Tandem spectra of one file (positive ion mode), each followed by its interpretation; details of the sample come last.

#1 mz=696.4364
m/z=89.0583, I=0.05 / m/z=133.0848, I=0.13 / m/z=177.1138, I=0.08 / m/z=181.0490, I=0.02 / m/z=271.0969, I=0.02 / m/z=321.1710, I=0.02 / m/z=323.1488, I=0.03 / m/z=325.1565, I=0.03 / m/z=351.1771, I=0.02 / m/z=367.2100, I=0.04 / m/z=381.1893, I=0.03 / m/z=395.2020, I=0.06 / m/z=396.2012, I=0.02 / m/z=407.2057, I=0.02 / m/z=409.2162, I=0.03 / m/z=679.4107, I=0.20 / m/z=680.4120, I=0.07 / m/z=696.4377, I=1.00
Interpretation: Ion formula probably C30H66NO16+. tR 3.2 min.
Peaks:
  696.4377: precursor
  679.4107: C30H63O16+
  381.1893: C20H29O7+
  367.2100: C20H31O6+
  351.1771: C19H27O6+
  325.1565: C24H21O+
  323.1488: C17H23O6+
  321.1710: C18H25O5+
  271.0969: C16H15O4+
  181.0490: C9H9O4+
  177.1138: C11H15NO+•
  133.0848: C6H13O3+

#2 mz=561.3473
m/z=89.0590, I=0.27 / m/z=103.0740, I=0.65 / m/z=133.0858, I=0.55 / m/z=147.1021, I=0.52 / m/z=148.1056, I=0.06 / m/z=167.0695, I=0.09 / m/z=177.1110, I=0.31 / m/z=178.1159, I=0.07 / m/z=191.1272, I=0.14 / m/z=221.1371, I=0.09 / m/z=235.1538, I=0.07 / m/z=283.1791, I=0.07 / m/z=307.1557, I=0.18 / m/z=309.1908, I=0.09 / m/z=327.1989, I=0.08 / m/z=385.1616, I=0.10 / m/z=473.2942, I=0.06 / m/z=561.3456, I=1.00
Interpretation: C25H53O13+; most likely C25H52O13 as [M+H]+. No structure assigned. Likely class: Organooxygen compounds. tR 3.2 min.
Peaks:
  561.3456: precursor
  473.2942: C21H45O11+
  327.1989: C14H31O8+
  309.1908: C14H29O7+
  307.1557: C17H23O5+
  235.1538: C11H23O5+
  221.1371: C10H21O5+
  191.1272: C9H19O4+
  177.1110: C8H17O4+
  167.0695: C9H11O3+
  147.1021: C7H15O3+
  133.0858: C6H13O3+
  89.0590: C4H9O2+
Candidates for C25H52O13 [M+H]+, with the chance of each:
  COCCOCCOCCOCCOCCOCCOCCOCCOCCOCCOCCOCCO (30%)
  something else (70%)

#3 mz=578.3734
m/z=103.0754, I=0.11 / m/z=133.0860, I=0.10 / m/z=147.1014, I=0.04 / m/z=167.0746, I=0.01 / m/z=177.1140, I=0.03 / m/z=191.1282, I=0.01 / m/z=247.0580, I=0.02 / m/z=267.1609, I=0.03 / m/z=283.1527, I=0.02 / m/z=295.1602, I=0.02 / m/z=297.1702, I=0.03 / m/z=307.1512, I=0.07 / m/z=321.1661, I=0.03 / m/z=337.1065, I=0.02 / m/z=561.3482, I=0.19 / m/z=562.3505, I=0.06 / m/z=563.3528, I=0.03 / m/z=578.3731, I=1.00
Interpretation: C25H56NO13+; most likely C25H52O13 as [M+NH4]+. No structure assigned. tR 3.3 min.
Peaks:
  578.3731: precursor
  561.3482: C25H53O13+
  297.1702: C16H25O5+
  283.1527: C15H23O5+
  247.0580: C13H11O5+
  191.1282: C9H19O4+
  177.1140: C11H15NO+•
  147.1014: C7H15O3+
  133.0860: C6H13O3+
  103.0754: C5H11O2+
Candidates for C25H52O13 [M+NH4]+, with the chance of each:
  COCCOCCOCCOCCOCCOCCOCCOCCOCCOCCOCCOCCO (30%)
  OCCOCCOCCOCCOCCOCCCOCCOCCOCCOCCOCCOCCO (in silico) (6%)
  OCCOCCCOCCOCCOCCOCCOCCOCCOCCOCCOCCOCCO (in silico) (3%)
  something else (61%)

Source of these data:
Species named by the depositors: Homo sapiens
Instrument: maXis
Preparation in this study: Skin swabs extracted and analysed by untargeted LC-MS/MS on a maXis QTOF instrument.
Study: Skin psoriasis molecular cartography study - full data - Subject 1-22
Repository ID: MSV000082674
